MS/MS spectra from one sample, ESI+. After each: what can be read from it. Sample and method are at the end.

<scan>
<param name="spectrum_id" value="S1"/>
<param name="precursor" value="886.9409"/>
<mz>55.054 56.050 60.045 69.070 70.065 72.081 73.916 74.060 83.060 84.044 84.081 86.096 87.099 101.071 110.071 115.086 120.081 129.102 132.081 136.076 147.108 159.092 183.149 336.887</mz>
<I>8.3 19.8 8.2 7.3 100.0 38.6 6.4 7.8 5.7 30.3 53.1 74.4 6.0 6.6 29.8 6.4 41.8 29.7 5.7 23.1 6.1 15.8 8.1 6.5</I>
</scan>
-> By mass alone: 159.092 C10H11N2+, 136.076 C8H10NO+, 132.081 C9H10N+, 115.086 C5H11N2O+, 101.071 C4H9N2O+, 86.096 C5H12N+, 84.081 C5H10N+, 84.044 C4H6NO+, 83.060 C4H7N2+, 74.060 C3H8NO+, 72.081 C4H10N+, 70.065 C4H8N+, 69.070 C5H9+, 60.045 C2H6NO+, 56.050 C3H6N+, 55.054 C4H7+. Often a marker: 159.092 (tryptophan immonium), 136.076 (tyrosine immonium), 86.096 (leucine or isoleucine immonium); isomers are possible. RT = 325 s

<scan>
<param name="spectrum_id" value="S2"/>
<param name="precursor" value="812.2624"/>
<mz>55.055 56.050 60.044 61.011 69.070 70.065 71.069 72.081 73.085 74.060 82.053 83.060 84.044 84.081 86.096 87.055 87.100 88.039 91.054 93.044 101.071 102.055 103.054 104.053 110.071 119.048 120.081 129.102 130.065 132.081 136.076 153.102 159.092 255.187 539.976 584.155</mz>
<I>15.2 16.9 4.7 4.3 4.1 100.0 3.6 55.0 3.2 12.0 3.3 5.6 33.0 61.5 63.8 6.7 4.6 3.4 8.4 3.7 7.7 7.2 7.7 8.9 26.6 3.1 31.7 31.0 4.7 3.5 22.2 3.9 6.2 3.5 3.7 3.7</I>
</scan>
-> By mass alone: 159.092 C10H11N2+, 136.076 C8H10NO+, 110.071 C5H8N3+, 103.054 C8H7+, 102.055 C4H8NO2+, 101.071 C4H9N2O+, 91.054 C7H7+, 87.055 C3H7N2O+, 86.096 C5H12N+, 84.081 C5H10N+, 84.044 C4H6NO+, 83.060 C4H7N2+, 74.060 C3H8NO+, 72.081 C4H10N+, 70.065 C4H8N+, 56.050 C3H6N+, 55.055 C4H7+. Often a marker: 136.076 (tyrosine immonium), 110.071 (histidine immonium), 86.096 (leucine or isoleucine immonium); isomers are possible. RT = 325 s

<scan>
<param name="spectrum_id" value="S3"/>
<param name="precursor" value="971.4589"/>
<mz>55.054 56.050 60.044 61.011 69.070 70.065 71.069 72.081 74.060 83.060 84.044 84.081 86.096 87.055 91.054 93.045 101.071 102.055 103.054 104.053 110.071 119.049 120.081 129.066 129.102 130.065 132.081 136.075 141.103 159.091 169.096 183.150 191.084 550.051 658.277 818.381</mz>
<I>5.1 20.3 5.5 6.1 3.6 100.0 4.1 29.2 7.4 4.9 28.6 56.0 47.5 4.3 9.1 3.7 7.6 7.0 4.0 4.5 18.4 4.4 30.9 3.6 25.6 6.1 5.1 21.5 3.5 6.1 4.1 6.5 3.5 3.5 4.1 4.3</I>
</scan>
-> By mass alone: 159.091 C10H11N2+, 136.075 C8H10NO+, 132.081 C9H10N+, 130.065 C9H8N+, 102.055 C4H8NO2+, 101.071 C4H9N2O+, 91.054 C7H7+, 86.096 C5H12N+, 84.081 C5H10N+, 84.044 C4H6NO+, 74.060 C3H8NO+, 72.081 C4H10N+, 70.065 C4H8N+, 60.044 C2H6NO+, 56.050 C3H6N+, 55.054 C4H7+. Often a marker: 136.075 (tyrosine immonium), 86.096 (leucine or isoleucine immonium), 84.081 (lysine or pipecolate immonium); isomers are possible. RT = 325 s

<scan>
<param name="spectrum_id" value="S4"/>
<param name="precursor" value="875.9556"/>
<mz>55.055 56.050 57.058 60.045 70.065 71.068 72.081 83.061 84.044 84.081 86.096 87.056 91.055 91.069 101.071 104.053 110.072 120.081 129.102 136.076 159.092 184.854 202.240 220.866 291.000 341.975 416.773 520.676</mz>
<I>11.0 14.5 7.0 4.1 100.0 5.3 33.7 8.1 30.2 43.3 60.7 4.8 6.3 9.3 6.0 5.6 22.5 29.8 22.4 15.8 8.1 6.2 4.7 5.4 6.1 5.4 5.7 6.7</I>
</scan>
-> By mass alone: 159.092 C10H11N2+, 136.076 C8H10NO+, 101.071 C4H9N2O+, 91.055 C7H7+, 86.096 C5H12N+, 84.081 C5H10N+, 84.044 C4H6NO+, 83.061 C4H7N2+, 72.081 C4H10N+, 70.065 C4H8N+, 56.050 C3H6N+, 55.055 C4H7+. Often a marker: 136.076 (tyrosine immonium), 86.096 (leucine or isoleucine immonium), 84.081 (lysine or pipecolate immonium); isomers are possible. RT = 325 s

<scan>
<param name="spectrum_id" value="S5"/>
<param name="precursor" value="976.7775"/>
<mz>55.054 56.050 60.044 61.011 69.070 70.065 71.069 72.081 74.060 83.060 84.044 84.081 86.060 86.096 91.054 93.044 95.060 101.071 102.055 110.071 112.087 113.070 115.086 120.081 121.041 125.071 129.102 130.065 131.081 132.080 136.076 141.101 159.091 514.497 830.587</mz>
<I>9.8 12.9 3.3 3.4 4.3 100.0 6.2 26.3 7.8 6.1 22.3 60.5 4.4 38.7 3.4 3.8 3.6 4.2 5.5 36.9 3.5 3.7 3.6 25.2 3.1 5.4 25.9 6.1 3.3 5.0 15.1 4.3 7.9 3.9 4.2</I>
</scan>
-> By mass alone: 159.091 C10H11N2+, 136.076 C8H10NO+, 130.065 C9H8N+, 125.071 C6H9N2O+, 110.071 C5H8N3+, 102.055 C4H8NO2+, 86.096 C5H12N+, 84.081 C5H10N+, 84.044 C4H6NO+, 83.060 C4H7N2+, 74.060 C3H8NO+, 72.081 C4H10N+, 70.065 C4H8N+, 56.050 C3H6N+, 55.054 C4H7+. Often a marker: 136.076 (tyrosine immonium), 110.071 (histidine immonium), 86.096 (leucine or isoleucine immonium); isomers are possible. RT = 326 s

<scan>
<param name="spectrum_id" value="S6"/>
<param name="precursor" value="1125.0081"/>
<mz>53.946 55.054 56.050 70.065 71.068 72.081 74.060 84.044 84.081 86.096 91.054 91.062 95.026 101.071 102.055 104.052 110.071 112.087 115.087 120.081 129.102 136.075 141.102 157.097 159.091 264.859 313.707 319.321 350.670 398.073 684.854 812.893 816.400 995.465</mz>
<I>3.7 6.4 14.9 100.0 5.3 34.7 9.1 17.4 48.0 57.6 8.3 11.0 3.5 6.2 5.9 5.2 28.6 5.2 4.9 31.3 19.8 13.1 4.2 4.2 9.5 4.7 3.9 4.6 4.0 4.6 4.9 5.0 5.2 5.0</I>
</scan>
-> By mass alone: 159.091 C10H11N2+, 112.087 C5H10N3+, 110.071 C5H8N3+, 102.055 C4H8NO2+, 101.071 C4H9N2O+, 91.054 C7H7+, 86.096 C5H12N+, 84.081 C5H10N+, 84.044 C4H6NO+, 74.060 C3H8NO+, 72.081 C4H10N+, 70.065 C4H8N+, 56.050 C3H6N+, 55.054 C4H7+. Often a marker: 110.071 (histidine immonium), 86.096 (leucine or isoleucine immonium), 84.081 (lysine or pipecolate immonium); isomers are possible. RT = 327 s

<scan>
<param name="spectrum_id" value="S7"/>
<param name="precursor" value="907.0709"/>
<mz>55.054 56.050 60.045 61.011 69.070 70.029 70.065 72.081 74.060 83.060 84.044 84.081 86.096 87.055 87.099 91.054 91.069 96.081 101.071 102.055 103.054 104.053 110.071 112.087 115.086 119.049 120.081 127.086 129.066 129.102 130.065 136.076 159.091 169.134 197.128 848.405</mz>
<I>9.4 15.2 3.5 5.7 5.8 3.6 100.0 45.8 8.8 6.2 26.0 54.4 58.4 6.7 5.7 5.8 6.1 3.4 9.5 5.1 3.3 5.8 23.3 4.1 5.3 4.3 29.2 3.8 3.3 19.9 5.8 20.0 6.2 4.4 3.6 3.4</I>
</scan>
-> By mass alone: 159.091 C10H11N2+, 136.076 C8H10NO+, 130.065 C9H8N+, 115.086 C5H11N2O+, 110.071 C5H8N3+, 102.055 C4H8NO2+, 101.071 C4H9N2O+, 91.054 C7H7+, 87.055 C3H7N2O+, 86.096 C5H12N+, 84.081 C5H10N+, 84.044 C4H6NO+, 83.060 C4H7N2+, 74.060 C3H8NO+, 72.081 C4H10N+, 70.065 C4H8N+, 69.070 C5H9+, 56.050 C3H6N+, 55.054 C4H7+. Often a marker: 136.076 (tyrosine immonium), 110.071 (histidine immonium), 86.096 (leucine or isoleucine immonium); isomers are possible. RT = 327 s

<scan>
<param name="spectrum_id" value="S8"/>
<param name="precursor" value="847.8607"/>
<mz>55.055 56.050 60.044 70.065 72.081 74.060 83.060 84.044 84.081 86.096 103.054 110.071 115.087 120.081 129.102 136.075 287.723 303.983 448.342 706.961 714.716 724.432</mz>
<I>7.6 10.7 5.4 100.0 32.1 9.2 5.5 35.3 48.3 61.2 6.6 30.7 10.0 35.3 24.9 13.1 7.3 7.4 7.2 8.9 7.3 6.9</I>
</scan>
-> By mass alone: 115.087 C5H11N2O+, 110.071 C5H8N3+, 103.054 C8H7+, 86.096 C5H12N+, 84.081 C5H10N+, 84.044 C4H6NO+, 83.060 C4H7N2+, 74.060 C3H8NO+, 72.081 C4H10N+, 70.065 C4H8N+, 60.044 C2H6NO+, 56.050 C3H6N+, 55.055 C4H7+. Often a marker: 110.071 (histidine immonium), 86.096 (leucine or isoleucine immonium), 84.081 (lysine or pipecolate immonium); isomers are possible. RT = 327 s

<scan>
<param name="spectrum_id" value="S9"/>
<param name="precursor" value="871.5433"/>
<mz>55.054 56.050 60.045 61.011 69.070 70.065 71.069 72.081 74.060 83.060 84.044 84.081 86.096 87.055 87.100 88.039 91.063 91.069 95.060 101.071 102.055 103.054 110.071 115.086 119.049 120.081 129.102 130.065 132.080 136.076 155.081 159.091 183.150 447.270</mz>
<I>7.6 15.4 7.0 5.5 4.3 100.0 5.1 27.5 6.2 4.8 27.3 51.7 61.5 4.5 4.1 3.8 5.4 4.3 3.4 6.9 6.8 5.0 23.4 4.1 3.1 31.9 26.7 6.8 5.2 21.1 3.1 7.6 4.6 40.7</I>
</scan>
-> By mass alone: 159.091 C10H11N2+, 136.076 C8H10NO+, 132.080 C9H10N+, 130.065 C9H8N+, 110.071 C5H8N3+, 102.055 C4H8NO2+, 101.071 C4H9N2O+, 86.096 C5H12N+, 84.081 C5H10N+, 84.044 C4H6NO+, 74.060 C3H8NO+, 72.081 C4H10N+, 70.065 C4H8N+, 60.045 C2H6NO+, 56.050 C3H6N+, 55.054 C4H7+. Often a marker: 136.076 (tyrosine immonium), 110.071 (histidine immonium), 86.096 (leucine or isoleucine immonium); isomers are possible. RT = 330 s

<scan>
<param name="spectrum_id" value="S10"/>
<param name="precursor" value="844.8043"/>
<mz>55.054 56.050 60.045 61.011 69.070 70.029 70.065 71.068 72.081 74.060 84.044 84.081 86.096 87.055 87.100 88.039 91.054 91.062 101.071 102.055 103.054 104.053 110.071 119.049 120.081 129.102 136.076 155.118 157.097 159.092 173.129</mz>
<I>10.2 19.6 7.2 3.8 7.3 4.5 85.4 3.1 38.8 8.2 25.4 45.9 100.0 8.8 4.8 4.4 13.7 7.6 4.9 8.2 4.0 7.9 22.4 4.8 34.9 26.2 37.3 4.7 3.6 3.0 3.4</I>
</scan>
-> By mass alone: 136.076 C8H10NO+, 110.071 C5H8N3+, 102.055 C4H8NO2+, 91.054 C7H7+, 87.055 C3H7N2O+, 86.096 C5H12N+, 84.081 C5H10N+, 84.044 C4H6NO+, 74.060 C3H8NO+, 72.081 C4H10N+, 70.065 C4H8N+, 69.070 C5H9+, 60.045 C2H6NO+, 56.050 C3H6N+, 55.054 C4H7+. Often a marker: 136.076 (tyrosine immonium), 110.071 (histidine immonium), 86.096 (leucine or isoleucine immonium); isomers are possible. RT = 331 s

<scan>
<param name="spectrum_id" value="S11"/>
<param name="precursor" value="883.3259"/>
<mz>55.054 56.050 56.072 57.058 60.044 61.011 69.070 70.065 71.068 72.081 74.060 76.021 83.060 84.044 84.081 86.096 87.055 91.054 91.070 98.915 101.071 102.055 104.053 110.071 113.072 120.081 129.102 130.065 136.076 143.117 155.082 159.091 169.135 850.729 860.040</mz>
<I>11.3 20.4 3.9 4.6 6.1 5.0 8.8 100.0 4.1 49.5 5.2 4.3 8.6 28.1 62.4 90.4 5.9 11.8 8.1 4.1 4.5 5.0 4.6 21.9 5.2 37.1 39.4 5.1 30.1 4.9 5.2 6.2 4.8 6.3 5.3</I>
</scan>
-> By mass alone: 159.091 C10H11N2+, 155.082 C7H11N2O2+, 136.076 C8H10NO+, 130.065 C9H8N+, 113.072 C5H9N2O+, 110.071 C5H8N3+, 102.055 C4H8NO2+, 91.054 C7H7+, 87.055 C3H7N2O+, 86.096 C5H12N+, 84.081 C5H10N+, 84.044 C4H6NO+, 83.060 C4H7N2+, 74.060 C3H8NO+, 72.081 C4H10N+, 70.065 C4H8N+, 69.070 C5H9+, 60.044 C2H6NO+, 56.050 C3H6N+, 55.054 C4H7+. Often a marker: 136.076 (tyrosine immonium), 110.071 (histidine immonium), 86.096 (leucine or isoleucine immonium); isomers are possible. RT = 331 s

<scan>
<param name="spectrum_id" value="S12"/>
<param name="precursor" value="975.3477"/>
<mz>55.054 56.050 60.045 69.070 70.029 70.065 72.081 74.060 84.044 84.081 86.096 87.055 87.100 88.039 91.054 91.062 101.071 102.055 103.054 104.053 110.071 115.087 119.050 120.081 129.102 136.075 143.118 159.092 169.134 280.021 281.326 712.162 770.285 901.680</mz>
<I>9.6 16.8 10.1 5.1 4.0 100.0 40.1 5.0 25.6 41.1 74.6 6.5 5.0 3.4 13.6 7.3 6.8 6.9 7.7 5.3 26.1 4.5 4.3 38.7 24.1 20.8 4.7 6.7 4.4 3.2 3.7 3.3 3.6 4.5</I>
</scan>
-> By mass alone: 159.092 C10H11N2+, 136.075 C8H10NO+, 110.071 C5H8N3+, 103.054 C8H7+, 102.055 C4H8NO2+, 101.071 C4H9N2O+, 91.054 C7H7+, 87.055 C3H7N2O+, 86.096 C5H12N+, 84.081 C5H10N+, 84.044 C4H6NO+, 72.081 C4H10N+, 70.065 C4H8N+, 69.070 C5H9+, 60.045 C2H6NO+, 56.050 C3H6N+, 55.054 C4H7+. Often a marker: 136.075 (tyrosine immonium), 110.071 (histidine immonium), 86.096 (leucine or isoleucine immonium); isomers are possible. RT = 331 s

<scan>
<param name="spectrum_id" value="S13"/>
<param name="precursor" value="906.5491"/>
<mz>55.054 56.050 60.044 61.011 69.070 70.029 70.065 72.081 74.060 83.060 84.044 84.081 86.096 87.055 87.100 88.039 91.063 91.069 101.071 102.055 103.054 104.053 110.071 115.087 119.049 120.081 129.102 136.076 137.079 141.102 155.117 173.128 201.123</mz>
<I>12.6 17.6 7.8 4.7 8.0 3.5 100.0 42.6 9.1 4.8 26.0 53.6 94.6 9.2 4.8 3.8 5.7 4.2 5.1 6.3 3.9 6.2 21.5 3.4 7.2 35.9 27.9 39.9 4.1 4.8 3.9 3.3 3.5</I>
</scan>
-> By mass alone: 136.076 C8H10NO+, 110.071 C5H8N3+, 102.055 C4H8NO2+, 101.071 C4H9N2O+, 87.055 C3H7N2O+, 86.096 C5H12N+, 84.081 C5H10N+, 84.044 C4H6NO+, 74.060 C3H8NO+, 72.081 C4H10N+, 70.065 C4H8N+, 69.070 C5H9+, 60.044 C2H6NO+, 56.050 C3H6N+, 55.054 C4H7+. Often a marker: 136.076 (tyrosine immonium), 110.071 (histidine immonium), 86.096 (leucine or isoleucine immonium); isomers are possible. RT = 332 s

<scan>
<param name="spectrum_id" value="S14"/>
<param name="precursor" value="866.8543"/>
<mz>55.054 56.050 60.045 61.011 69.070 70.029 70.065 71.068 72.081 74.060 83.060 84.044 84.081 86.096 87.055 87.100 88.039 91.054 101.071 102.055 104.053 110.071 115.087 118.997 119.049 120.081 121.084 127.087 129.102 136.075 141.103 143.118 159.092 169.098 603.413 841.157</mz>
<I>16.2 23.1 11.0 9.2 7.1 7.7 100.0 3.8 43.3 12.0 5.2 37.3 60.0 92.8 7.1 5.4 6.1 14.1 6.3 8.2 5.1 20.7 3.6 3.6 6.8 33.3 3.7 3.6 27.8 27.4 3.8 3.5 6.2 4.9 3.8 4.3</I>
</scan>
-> By mass alone: 159.092 C10H11N2+, 136.075 C8H10NO+, 110.071 C5H8N3+, 102.055 C4H8NO2+, 101.071 C4H9N2O+, 91.054 C7H7+, 88.039 C3H6NO2+, 87.055 C3H7N2O+, 86.096 C5H12N+, 84.081 C5H10N+, 84.044 C4H6NO+, 83.060 C4H7N2+, 74.060 C3H8NO+, 72.081 C4H10N+, 70.065 C4H8N+, 70.029 C3H4NO+, 69.070 C5H9+, 60.045 C2H6NO+, 56.050 C3H6N+, 55.054 C4H7+. Often a marker: 136.075 (tyrosine immonium), 110.071 (histidine immonium), 86.096 (leucine or isoleucine immonium); isomers are possible. RT = 332 s

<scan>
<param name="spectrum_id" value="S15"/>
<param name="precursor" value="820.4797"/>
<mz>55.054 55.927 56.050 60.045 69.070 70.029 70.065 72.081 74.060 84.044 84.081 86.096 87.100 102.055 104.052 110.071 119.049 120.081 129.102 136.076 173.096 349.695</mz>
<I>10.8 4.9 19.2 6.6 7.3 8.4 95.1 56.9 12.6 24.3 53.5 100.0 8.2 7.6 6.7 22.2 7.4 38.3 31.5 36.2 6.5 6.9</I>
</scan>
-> By mass alone: 136.076 C8H10NO+, 110.071 C5H8N3+, 102.055 C4H8NO2+, 86.096 C5H12N+, 84.081 C5H10N+, 84.044 C4H6NO+, 74.060 C3H8NO+, 72.081 C4H10N+, 70.065 C4H8N+, 70.029 C3H4NO+, 69.070 C5H9+, 60.045 C2H6NO+, 56.050 C3H6N+, 55.054 C4H7+. Often a marker: 136.076 (tyrosine immonium), 110.071 (histidine immonium), 86.096 (leucine or isoleucine immonium); isomers are possible. RT = 332 s

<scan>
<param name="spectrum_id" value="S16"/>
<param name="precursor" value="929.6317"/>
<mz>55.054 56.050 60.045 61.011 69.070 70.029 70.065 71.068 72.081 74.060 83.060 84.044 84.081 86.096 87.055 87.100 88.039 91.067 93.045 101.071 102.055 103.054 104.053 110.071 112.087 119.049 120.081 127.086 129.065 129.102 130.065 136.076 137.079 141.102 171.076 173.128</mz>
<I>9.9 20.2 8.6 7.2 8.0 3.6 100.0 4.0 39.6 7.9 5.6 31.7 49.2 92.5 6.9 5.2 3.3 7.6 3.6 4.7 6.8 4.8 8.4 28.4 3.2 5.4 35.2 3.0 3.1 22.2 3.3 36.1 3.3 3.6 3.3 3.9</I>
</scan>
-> By mass alone: 136.076 C8H10NO+, 110.071 C5H8N3+, 102.055 C4H8NO2+, 87.055 C3H7N2O+, 86.096 C5H12N+, 84.081 C5H10N+, 84.044 C4H6NO+, 83.060 C4H7N2+, 74.060 C3H8NO+, 72.081 C4H10N+, 70.065 C4H8N+, 69.070 C5H9+, 60.045 C2H6NO+, 56.050 C3H6N+, 55.054 C4H7+. Often a marker: 136.076 (tyrosine immonium), 110.071 (histidine immonium), 86.096 (leucine or isoleucine immonium); isomers are possible. RT = 333 s

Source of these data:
Organism or sample type: Mus musculus
Mass spectrometer: Q Exactive
Study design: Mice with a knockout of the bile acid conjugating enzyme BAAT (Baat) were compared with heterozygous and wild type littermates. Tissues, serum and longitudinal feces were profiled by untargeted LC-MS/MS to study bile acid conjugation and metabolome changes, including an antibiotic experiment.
Run details: material: liver; extract: 70% methanol; genotype: Baat knockout
Study: BAAT knockout mouse metabolome
Keywords: Mouse, bile acid, BAAT
Accession: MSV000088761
